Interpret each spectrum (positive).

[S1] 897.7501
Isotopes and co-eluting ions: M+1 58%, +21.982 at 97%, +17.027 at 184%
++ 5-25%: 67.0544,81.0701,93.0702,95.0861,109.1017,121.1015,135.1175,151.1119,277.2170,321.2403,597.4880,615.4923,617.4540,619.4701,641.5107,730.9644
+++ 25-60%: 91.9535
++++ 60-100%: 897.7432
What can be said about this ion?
Low-mass fragments fit 135.1175 C10H15+, 121.1015 C9H13+, 109.1017 C8H13+, 95.0861 C7H11+, 93.0702 C7H9+, 81.0701 C6H9+, 67.0544 C5H7+. Retention time: 18.7 min. Energy setting: 27.5.

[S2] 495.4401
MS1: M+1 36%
+ 0-5%: 91.9504,193.1962 [C14H25+]
++ 5-25%: 55.0548 [C4H7+],67.0546 [C5H7+],83.0858 [C6H11+],111.1173 [C8H15+],137.1331 [C10H17+]
+++ 25-60%: 69.0703 [C5H9+],81.0702 [C6H9+],97.1015 [C7H13+],109.1016 [C8H13+],123.1173 [C9H15+],211.2064 [C14H27O+]
++++ 60-100%: 57.0704 [C4H9+],71.0859 [C5H11+],85.1015 [C6H13+],95.0859 [C7H11+],495.4424 [C31H59O4+ (precursor)]
Annotation?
Tentative composition C31H59O4+. Retention time: 18.6 min. Energy setting: 27.5.

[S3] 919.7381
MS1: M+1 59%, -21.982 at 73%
++ 5-25%: 67.0544 [C5H7+],69.9483,81.0700 [C6H9+],91.9505,95.0857 [C7H11+],117.9709,153.8873,177.9088,317.2091 [C18H30NaO3+],637.4802 [C39H66NaO5+],639.4923,803.0810
+++ 25-60%: 319.2261
++++ 60-100%: 919.7388 [C57H100NaO7+ (precursor)]
Annotation?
Tentative composition C57H100NaO7+. Retention time: 18.6 min. Energy setting: 27.5.

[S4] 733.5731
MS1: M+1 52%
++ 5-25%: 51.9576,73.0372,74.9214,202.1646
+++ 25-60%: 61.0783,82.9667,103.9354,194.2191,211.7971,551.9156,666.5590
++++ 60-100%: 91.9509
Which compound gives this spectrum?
Composition C43H82KO6+; not identified further. Another ion of the same compound would help confirm this. Much of the strong signal is not assigned to this ion. Retention time: 18.7 min. Energy setting: 27.5.

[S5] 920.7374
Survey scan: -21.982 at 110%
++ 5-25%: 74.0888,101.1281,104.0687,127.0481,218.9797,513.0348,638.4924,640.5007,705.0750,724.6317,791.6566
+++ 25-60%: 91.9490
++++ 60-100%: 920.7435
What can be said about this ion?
Composition C57H100NaO7+; not identified further. The selected precursor is its M+1 isotope peak. Retention time: 18.7 min. Energy setting: 27.5.

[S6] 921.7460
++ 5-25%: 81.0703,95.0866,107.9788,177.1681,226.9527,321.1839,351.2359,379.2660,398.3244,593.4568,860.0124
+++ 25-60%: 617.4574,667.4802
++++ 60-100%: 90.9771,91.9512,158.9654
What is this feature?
Tentative composition C57H100NaO7+. The selected precursor is its M+2 isotope peak. The spectrum may be mixed. Retention time: 18.7 min. Energy setting: 27.5.

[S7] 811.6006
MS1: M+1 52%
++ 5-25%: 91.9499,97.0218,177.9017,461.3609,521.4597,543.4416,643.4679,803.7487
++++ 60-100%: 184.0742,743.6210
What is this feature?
Tentative composition C46H85NO8P+. The selected precursor is its M+1 isotope peak. Retention time: 18.7 min. Energy setting: 27.5.

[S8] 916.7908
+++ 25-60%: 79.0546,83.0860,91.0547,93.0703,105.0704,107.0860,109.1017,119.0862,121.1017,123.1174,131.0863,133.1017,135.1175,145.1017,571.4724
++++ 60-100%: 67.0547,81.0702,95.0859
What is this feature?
Tentative composition C57H104NO7+. The spectrum may be mixed. Retention time: 18.7 min. Energy setting: 27.5.

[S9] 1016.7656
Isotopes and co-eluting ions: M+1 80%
+++ 25-60%: 79.0546 [C6H7+],81.0699 [C6H9+],91.0548 [C7H7+],95.0860 [C7H11+],105.0705 [C8H9+],119.0862 [C9H11+],124.9935,131.0865 [C10H11+],918.2059
++++ 60-100%: 90.9769,91.9493,91.9552,93.0704 [C7H9+],158.9645,226.9522,282.2805 [C18H36NO+],308.2957 [C20H38NO+],310.3111 [C20H40NO+]
Identity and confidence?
Composition C67H102NO6+; not identified further. A better scan would help confirm this. Retention time: 18.7 min. Energy setting: 27.5.

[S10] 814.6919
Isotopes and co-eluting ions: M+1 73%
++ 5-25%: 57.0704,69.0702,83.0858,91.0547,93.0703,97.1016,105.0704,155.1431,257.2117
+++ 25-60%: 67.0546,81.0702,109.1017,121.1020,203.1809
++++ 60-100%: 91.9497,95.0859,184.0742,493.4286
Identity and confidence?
Low-mass fragments fit 121.1020 C9H13+, 109.1017 C8H13+, 105.0704 C8H9+, 97.1016 C7H13+, 95.0859 C7H11+, 93.0703 C7H9+, 91.0547 C7H7+, 83.0858 C6H11+, 81.0702 C6H9+, 69.0702 C5H9+, 67.0546 C5H7+, 57.0704 C4H9+. Retention time: 18.6 min. Energy setting: 27.5.

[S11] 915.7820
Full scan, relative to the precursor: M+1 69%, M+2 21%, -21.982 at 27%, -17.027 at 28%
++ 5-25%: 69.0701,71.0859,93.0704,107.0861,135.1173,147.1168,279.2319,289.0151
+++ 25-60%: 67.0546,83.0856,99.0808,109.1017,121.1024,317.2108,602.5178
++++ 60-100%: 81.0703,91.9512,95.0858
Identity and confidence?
Composition C57H104NO7+; not identified further. The selected precursor is its M+1 isotope peak. Retention time: 18.7 min. Energy setting: 27.5.

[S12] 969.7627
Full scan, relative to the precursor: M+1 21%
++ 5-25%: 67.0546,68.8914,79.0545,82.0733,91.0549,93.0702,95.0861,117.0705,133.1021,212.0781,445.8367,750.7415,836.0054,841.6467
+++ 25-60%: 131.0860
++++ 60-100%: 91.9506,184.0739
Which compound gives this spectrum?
Low-mass fragments fit 133.1021 C10H13+, 131.0860 C10H11+, 117.0705 C9H9+, 95.0861 C7H11+, 93.0702 C7H9+, 91.0549 C7H7+, 79.0545 C6H7+, 67.0546 C5H7+. Retention time: 18.6 min. Energy setting: 27.5.

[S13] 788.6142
++ 5-25%: 67.0545 [C5H7+],81.0702 [C6H9+],83.0860 [C6H11+],85.1016 [C6H13+],91.0546 [C7H7+],109.1017 [C8H13+],119.0864 [C9H11+],123.1173 [C9H15+],133.1017 [C10H13+],183.1749 [C12H23O+],203.1807 [C15H23+],257.2116 [C15H29O3+],269.2285 [C20H29+]
+++ 25-60%: 57.0704 [C4H9+],71.0858 [C5H11+],95.0860 [C7H11+]
++++ 60-100%: 184.0742 [C5H15NO4P+],467.4117 [C29H55O4+]
Annotation?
Tentative composition C44H87NO8P+. A better scan would help confirm this. The spectrum may be mixed. Retention time: 18.7 min. Energy setting: 27.5.

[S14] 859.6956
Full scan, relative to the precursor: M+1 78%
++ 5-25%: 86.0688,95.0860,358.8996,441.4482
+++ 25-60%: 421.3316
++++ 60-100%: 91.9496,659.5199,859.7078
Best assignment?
Tentative composition C51H96NaO8+. Another ion of the same compound would help confirm this. Retention time: 18.7 min. Energy setting: 27.5.

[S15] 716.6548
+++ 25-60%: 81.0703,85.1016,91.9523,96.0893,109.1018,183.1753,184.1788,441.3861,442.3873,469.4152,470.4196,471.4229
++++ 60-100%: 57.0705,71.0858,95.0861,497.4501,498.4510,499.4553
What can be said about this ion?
Ranked ion formulas (unconfirmed): C46H86NO4+ (score 0.65, explains 71%). Under C46H86NO4+: fragments: 499.4553 C34H59O2+, 498.4510 C30H60NO4+, 471.4229 C32H55O2+, 470.4196 C28H56NO4+, 183.1753 C12H23O+, 109.1018 C8H13+, 95.0861 C7H11+, 85.1016 C6H13+, 81.0703 C6H9+, 71.0858 C5H11+, 57.0705 C4H9+. Retention time: 18.7 min. Energy setting: 27.5.

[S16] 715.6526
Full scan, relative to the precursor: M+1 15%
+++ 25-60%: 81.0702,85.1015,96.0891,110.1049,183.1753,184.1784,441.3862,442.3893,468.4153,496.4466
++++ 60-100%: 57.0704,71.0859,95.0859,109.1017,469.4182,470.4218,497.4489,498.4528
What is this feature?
Low-mass fragments fit 109.1017 C8H13+, 95.0859 C7H11+, 85.1015 C6H13+, 81.0702 C6H9+, 71.0859 C5H11+, 57.0704 C4H9+. Retention time: 18.7 min. Energy setting: 27.5.

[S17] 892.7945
+++ 25-60%: 67.0546 [C5H7+],79.0543 [C6H7+],83.0857 [C6H11+],93.0704 [C7H9+],97.1016 [C7H13+],121.1018 [C9H13+],123.1173 [C9H15+],133.1020 [C10H13+],135.1176 [C10H15+],203.1805 [C15H23+],226.1086 [C11H16NO4+],577.5215 [C37H69O4+],632.1913,736.2124
++++ 60-100%: 81.0702 [C6H9+],91.9508,95.0859 [C7H11+],109.1019 [C8H13+]
What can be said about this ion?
Tentative composition C55H106NO7+. This spectrum alone may not be enough to confirm it. The spectrum may be mixed. Retention time: 18.7 min. Energy setting: 27.5.

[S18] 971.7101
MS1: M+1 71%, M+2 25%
++ 5-25%: 79.0548 [C6H7+],81.0701 [C6H9+],91.0548 [C7H7+],93.0704 [C7H9+],95.0860 [C7H11+],107.0863 [C8H11+],119.0866 [C9H11+],121.1021 [C9H13+],131.0866 [C10H11+],337.2774 [C21H37O3+],351.2299 [C22H32NaO2+],621.4885,647.5045,667.4727,691.4717
+++ 25-60%: 643.4724,669.4875
++++ 60-100%: 971.7134 [C63H96NaO6+ (precursor)]
Which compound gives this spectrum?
Tentative composition C63H96NaO6+. Retention time: 18.6 min. Energy setting: 27.5.

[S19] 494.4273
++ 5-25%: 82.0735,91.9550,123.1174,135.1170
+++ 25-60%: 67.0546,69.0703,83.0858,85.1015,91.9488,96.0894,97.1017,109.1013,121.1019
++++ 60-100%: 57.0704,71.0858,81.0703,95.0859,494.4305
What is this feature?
Tentative composition C31H57O4+. Retention time: 18.7 min. Energy setting: 27.5.

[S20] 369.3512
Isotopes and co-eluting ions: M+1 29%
++ 5-25%: 53.0805,81.0702 [C6H9+],91.9511,95.0860 [C7H11+],106.9541,109.1019 [C8H13+],121.1021 [C9H13+],133.1019 [C10H13+],135.1170 [C10H15+],149.1328 [C11H17+],189.1656 [C14H21+ loss of C13H24],215.1806 [C16H23+ loss of C11H22],219.2112 [C16H27+ loss of C11H18]
+++ 25-60%: 147.1176 [C11H15+],161.1335 [C12H17+]
++++ 60-100%: 369.3519 [C27H45+ (precursor)]
What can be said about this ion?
Tentatively 5-beta-cholestan-3-beta,6-beta-diol, CC(C)CCCC(C)C1CCC2C3CC(O)C4CC(O)CCC4(C)C3CCC12C or a related isomer (C27H48O2, [M+H-2H2O]+). Retention time: 18.6 min. Energy setting: 27.5.
Candidates, with the chance of each: Cholestan-3-One, CC(C)CCCC(C)C1CCC2C3CCC4CC(=O)CCC4(C)C3CCC12C as [M+H-H2O]+ 0.14; 5-beta-cholestan-3-beta,6-beta-diol, CC(C)CCCC(C)C1CCC2C3CC(O)C4CC(O)CCC4(C)C3CCC12C as [M+H-2H2O]+ 0.05; CC(C)CCCC(C)C1CCC2C3CCC4CC(O)CC(O)C4(C)C3CCC12C as [M+H-2H2O]+ 0.05; 5alpha-Hydroxycholesterol, CC(C)CCCC(C)C1CCC2C3CCC4(O)CC(O)CCC4(C)C3CCC12C as [M+H-2H2O]+ 0.03; 5beta-cholestane-3alpha,7alpha-diol, CC(C)CCCC(C)C1CCC2C3C(O)CC4CC(O)CCC4(C)C3CCC12C as [M+H-2H2O]+ 0.03; something else 0.70

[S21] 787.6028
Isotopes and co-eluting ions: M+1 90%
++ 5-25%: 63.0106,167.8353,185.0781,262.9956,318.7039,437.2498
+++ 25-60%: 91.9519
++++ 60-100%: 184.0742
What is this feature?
Tentative composition C44H85NO8P+. The selected precursor is its M+1 isotope peak. Retention time: 18.6 min. Energy setting: 27.5.

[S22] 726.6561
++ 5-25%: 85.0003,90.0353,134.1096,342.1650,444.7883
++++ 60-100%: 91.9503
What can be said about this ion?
Tentative composition C44H88NO6+. A better scan would help confirm this. Much of the strong signal is not assigned to this ion. Retention time: 18.7 min. Energy setting: 27.5.

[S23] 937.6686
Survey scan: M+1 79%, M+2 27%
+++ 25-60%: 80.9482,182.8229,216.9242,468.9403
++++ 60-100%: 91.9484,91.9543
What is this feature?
Tentative composition C59H94KO6+. Another ion of the same compound would help confirm this. Much of the strong signal is not assigned to this ion. Retention time: 18.6 min. Energy setting: 27.5.

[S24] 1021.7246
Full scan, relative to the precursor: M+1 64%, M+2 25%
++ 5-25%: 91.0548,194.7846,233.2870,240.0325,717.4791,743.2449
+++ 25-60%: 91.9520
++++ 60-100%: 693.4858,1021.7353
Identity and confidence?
Composition C67H98NaO6+; not identified further. Another ion of the same compound would help confirm this. Retention time: 18.6 min. Energy setting: 27.5.

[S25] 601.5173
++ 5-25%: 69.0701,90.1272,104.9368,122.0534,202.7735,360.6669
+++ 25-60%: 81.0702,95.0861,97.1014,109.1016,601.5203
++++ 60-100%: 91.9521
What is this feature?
Low-mass fragments fit 109.1016 C8H13+, 97.1014 C7H13+, 95.0861 C7H11+, 81.0702 C6H9+, 69.0701 C5H9+. Retention time: 18.7 min. Energy setting: 27.5.

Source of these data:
Acquired on: Thermo Q Exactive Orbitrap
Run type: pooled QC
Run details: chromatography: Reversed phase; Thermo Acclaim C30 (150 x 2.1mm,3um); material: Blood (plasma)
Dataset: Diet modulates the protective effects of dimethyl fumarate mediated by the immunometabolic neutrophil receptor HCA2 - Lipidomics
